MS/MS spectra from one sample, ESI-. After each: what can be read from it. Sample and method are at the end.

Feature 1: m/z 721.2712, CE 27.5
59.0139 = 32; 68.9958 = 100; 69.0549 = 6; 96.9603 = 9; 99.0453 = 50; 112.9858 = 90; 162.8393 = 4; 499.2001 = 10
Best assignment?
By mass alone: 99.0453 C5H7O2-, 59.0139 C2H3O2-.

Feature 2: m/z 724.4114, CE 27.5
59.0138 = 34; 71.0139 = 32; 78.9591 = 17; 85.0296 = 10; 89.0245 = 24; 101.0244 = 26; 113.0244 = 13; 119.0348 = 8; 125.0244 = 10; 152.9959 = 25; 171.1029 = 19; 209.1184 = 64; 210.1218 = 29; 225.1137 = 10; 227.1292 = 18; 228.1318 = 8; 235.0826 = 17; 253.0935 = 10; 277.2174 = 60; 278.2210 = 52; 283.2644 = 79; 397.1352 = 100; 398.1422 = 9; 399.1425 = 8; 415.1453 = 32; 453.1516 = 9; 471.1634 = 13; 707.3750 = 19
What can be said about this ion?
By mass alone: 171.1029 C9H15O3-, 125.0244 C6H5O3-, 113.0244 C5H5O3-, 101.0244 C4H5O3-, 89.0245 C3H5O3-, 85.0296 C4H5O2-, 71.0139 C3H3O2-, 59.0138 C2H3O2-. Often a marker: 89.0245 (lactate); isomers are possible.

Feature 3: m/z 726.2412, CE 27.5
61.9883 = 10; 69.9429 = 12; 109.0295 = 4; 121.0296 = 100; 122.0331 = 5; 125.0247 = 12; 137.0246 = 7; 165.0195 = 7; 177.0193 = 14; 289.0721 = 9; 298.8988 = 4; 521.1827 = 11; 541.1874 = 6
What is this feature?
Candidate ion formulas, none certain: C37H44NO10S2- 0.20. By mass alone: 125.0247 C6H5O3-.

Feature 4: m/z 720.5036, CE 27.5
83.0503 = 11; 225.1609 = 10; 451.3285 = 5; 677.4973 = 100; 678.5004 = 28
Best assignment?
Precursor loses HNCO to 677.4973. By mass alone: 83.0503 C5H7O-.

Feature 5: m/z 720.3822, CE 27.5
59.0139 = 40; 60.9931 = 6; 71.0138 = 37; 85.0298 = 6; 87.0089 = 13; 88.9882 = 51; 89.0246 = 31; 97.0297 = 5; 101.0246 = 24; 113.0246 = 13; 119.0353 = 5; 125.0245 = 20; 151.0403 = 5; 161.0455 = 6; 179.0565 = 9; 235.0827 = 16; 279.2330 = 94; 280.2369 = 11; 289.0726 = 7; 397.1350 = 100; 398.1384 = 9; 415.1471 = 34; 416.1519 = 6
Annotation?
By mass alone: 125.0245 C6H5O3-, 113.0246 C5H5O3-, 101.0246 C4H5O3-, 89.0246 C3H5O3-, 87.0089 C3H3O3-, 85.0298 C4H5O2-, 71.0138 C3H3O2-, 59.0139 C2H3O2-. Often a marker: 89.0246 (lactate); isomers are possible.

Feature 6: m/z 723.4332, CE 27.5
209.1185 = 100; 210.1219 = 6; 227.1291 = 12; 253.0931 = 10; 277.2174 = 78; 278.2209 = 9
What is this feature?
Candidate ion formulas, none certain: C40H59N4O8- 0.09.

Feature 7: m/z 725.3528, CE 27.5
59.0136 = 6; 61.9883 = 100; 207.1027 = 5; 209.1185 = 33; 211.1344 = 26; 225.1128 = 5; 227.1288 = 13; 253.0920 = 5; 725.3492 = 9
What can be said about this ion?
Fragments: 227.1288 C12H19O4-, 211.1344 C12H19O3-, 209.1185 C12H17O3-, 59.0136 C2H3O2-. Ion formula probably C34H58ClO14-. Much of the strong signal is not assigned to this ion.

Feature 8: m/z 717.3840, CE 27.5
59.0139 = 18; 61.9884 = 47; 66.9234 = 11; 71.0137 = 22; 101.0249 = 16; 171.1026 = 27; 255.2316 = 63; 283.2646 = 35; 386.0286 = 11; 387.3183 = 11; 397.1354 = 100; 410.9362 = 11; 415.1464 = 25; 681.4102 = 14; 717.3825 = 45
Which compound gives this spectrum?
By mass alone: 171.1026 C9H15O3-, 101.0249 C4H5O3-, 71.0137 C3H3O2-, 59.0139 C2H3O2-.

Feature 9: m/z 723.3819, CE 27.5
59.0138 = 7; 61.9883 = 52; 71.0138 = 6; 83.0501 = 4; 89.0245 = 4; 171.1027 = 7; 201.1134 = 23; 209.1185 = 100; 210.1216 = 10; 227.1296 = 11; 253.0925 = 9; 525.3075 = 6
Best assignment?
Fragments: 253.0925 C9H17O8-, 227.1296 C12H19O4-, 209.1185 C12H17O3-, 201.1134 C10H17O4-. Ion formula probably C34H59O16-.

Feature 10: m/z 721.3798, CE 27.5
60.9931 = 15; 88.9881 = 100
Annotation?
Assigned ions: 88.9881 C2HO4-, 60.9931 CHO3-. Ion formula probably C38H57O13-.

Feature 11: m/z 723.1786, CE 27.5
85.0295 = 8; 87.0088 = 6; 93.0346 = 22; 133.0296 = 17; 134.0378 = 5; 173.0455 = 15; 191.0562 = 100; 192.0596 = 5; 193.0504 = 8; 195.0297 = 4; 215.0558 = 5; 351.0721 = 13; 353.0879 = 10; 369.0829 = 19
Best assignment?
Fragments: 369.0829 C16H17O10-, 351.0721 C16H15O9-, 191.0562 C7H11O6-, 173.0455 C7H9O5-, 133.0296 C8H5O2-, 93.0346 C6H5O-. [M-H]- of C32H36O19; a weak lead is O=C(C=Cc1ccc(OC(C(=O)OC2CC(O)(C(=O)O)CC(O)C2O)C(O)c2ccc(O)c(O)c2)c(O)c1)OC1CC(O)(C(=O)O)CC(O)C1O or something close to it. Class: Organooxygen compounds.
Structure candidates for C32H36O19 [M-H]-, most likely first: O=C(C=Cc1ccc(OC(C(=O)OC2CC(O)(C(=O)O)CC(O)C2O)C(O)c2ccc(O)c(O)c2)c(O)c1)OC1CC(O)(C(=O)O)CC(O)C1O: 0.24; something else: 0.76

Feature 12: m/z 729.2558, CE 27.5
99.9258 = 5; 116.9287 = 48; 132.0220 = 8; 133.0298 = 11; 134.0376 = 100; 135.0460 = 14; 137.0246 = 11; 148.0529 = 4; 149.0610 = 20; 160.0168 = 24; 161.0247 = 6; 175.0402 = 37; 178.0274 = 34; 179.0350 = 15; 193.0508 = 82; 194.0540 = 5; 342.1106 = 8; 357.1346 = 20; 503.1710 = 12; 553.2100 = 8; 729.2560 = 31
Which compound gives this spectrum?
Peaks explained: 357.1346 C20H21O6-, 193.0508 C10H9O4-, 175.0402 C10H7O3-, 149.0610 C9H9O2-. [M-H]- of C40H42O13; a weak lead is Erythro-carolignan E, COc1cc(C=CC(=O)OCCCc2ccc(OC(COC(=O)C=Cc3ccc(O)c(OC)c3)C(O)c3ccc(O)c(OC)c3)c(OC)c2)ccc1O or something close to it.
Structure candidates for C40H42O13 [M-H]-, most likely first: Erythro-carolignan E, COc1cc(C=CC(=O)OCCCc2ccc(OC(COC(=O)C=Cc3ccc(O)c(OC)c3)C(O)c3ccc(O)c(OC)c3)c(OC)c2)ccc1O: 0.32; COc1ccc(C(O)C(COC(=O)C=Cc2ccc(O)c(OC)c2)Oc2ccc(CCCOC(=O)C=Cc3ccc(O)c(OC)c3)cc2OC)cc1O: 0.04; something else: 0.64

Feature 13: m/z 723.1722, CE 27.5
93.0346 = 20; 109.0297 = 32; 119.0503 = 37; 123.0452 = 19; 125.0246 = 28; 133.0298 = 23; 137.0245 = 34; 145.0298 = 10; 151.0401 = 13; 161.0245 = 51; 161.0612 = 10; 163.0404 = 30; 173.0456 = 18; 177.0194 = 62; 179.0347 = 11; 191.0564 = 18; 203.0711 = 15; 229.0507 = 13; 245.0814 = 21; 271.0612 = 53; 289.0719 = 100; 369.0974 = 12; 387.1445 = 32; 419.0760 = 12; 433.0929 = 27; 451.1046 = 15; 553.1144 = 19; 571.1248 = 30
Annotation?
Candidate ion formulas, none certain: C39H31O14- 0.73. If right, neutral C39H32O14, [M-H]-. If C39H31O14-: peaks explained: 289.0719 C15H13O6-, 271.0612 C15H11O5-, 177.0194 C9H5O4-.

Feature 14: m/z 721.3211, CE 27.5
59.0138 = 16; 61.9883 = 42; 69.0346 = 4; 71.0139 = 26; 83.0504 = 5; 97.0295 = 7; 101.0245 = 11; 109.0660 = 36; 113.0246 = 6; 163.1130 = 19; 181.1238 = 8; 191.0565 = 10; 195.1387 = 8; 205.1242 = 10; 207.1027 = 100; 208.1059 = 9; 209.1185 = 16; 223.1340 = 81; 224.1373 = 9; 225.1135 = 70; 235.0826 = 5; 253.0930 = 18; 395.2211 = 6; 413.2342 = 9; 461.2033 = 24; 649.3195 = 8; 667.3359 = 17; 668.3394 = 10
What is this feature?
By mass alone: 163.1130 C11H15O-, 113.0246 C5H5O3-, 109.0660 C7H9O-, 101.0245 C4H5O3-, 97.0295 C5H5O2-, 83.0504 C5H7O-, 71.0139 C3H3O2-, 59.0138 C2H3O2-.

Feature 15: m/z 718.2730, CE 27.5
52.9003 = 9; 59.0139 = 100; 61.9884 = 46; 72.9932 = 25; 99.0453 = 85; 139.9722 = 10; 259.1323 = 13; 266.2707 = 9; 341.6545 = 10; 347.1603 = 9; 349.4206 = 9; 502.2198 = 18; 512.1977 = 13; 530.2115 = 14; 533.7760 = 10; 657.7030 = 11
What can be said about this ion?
By mass alone: 99.0453 C5H7O2-, 72.9932 C2HO3-, 59.0139 C2H3O2-.

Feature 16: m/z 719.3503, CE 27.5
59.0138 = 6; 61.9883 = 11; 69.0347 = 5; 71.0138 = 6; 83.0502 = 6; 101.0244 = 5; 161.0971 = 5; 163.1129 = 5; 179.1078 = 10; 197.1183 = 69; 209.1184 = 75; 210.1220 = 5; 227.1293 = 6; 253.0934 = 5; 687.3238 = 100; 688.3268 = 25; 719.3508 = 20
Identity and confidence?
Fragments: 687.3238 C33H51O15-, 209.1184 C12H17O3-, 197.1183 C11H17O3-, 179.1078 C11H15O2-. Ion formula probably C34H55O16-.

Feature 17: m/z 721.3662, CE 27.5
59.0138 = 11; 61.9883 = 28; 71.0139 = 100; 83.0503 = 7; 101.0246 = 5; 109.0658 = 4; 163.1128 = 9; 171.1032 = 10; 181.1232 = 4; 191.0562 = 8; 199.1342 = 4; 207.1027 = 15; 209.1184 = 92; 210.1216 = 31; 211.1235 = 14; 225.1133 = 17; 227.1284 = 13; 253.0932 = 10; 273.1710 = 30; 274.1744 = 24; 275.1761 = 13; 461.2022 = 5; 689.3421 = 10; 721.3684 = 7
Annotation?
Precursor loses CH4O to 689.3421. By mass alone: 171.1032 C9H15O3-, 163.1128 C11H15O-, 83.0503 C5H7O-, 71.0139 C3H3O2-, 59.0138 C2H3O2-.

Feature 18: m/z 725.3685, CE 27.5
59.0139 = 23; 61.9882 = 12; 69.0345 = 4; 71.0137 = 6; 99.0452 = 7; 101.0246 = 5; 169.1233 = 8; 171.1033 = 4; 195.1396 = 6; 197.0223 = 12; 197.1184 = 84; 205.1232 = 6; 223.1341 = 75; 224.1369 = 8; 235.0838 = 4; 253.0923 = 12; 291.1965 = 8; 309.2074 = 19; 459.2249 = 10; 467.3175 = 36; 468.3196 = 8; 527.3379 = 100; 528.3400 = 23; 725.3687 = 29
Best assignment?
By mass alone: 169.1233 C10H17O2-, 99.0452 C5H7O2-, 71.0137 C3H3O2-, 59.0139 C2H3O2-.

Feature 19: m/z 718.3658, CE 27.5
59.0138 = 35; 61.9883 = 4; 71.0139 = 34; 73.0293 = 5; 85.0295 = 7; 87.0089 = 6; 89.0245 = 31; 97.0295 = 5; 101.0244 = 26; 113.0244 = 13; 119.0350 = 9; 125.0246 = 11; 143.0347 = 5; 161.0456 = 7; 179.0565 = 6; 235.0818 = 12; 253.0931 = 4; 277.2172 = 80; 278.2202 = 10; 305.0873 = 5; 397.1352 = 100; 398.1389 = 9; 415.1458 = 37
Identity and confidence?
By mass alone: 125.0246 C6H5O3-, 119.0350 C4H7O4-, 113.0244 C5H5O3-, 101.0244 C4H5O3-, 89.0245 C3H5O3-, 85.0295 C4H5O2-, 71.0139 C3H3O2-, 59.0138 C2H3O2-. Often a marker: 89.0245 (lactate); isomers are possible.

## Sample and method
Source given for the study: Schisandra chinensis
Acquired on: Q Exactive
Project: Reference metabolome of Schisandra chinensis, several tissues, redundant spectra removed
